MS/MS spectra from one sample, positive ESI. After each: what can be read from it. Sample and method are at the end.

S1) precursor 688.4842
131.0704	100	C6H11O3+
103.0755	15	C5H11O2+
117.0911	10	C6H13O2+
184.0736	5
189.1122	5	C9H17O4+
175.1332	4	C9H19O3+
Assignment: Likely formula C33H66O13 ([M+NH4]+, ion C33H70NO13+). tR 9.4 min.

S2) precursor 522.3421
522.3417	100	C29H48NO7+ (precursor)
479.2175	15
120.9662	14
164.0085	12
381.2398	8
91.0543	8	C7H7+
93.0700	6	C7H9+
79.0545	6	C6H7+
119.0857	5	C9H11+
105.0701	5	C8H9+
131.0857	4	C10H11+
81.0701	4	C6H9+
104.1071	3	C5H14NO+
359.2578	3	C23H35O3+
Assignment: Ion formula probably C29H48NO7+. A better scan would help confirm this. tR 9.5 min.

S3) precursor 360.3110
132.1020	100	C6H14NO2+
255.2320	85	C16H31O2+
360.3110	71	C20H42NO4+ (precursor)
203.1278	17	C10H19O4+
114.0915	11	C6H12NO+
95.0857	8	C7H11+
88.0759	7	C4H10NO+
185.1172	7	C10H17O3+
81.0700	6	C6H9+
139.1117	6	C9H15O+
121.1015	6	C9H13+
93.0701	6	C7H9+
297.2618	6
107.0853	5	C8H11+
Assignment: [M+H]+ of C20H41NO4; a weak lead is 2-[bis(2-hydroxyethyl)amino]ethyl tetradecanoate, CCCCCCCCCCCCCC(=O)OCCN(CCO)CCO or something close to it. Likely class: Fatty Acyls. tR 9.5 min.
Possible structures for C20H41NO4 [M+H]+ (probability): 2-[bis(2-hydroxyethyl)amino]ethyl tetradecanoate, CCCCCCCCCCCCCC(=O)OCCN(CCO)CCO 66%; none of these 34%

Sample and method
Source given for the study: Ocean Environmental Samples
Acquired on: Q Exactive
Method: Q Exactive
Study: 220420 EcoHABMBARI0421 EnvMetabOrbi
Accession: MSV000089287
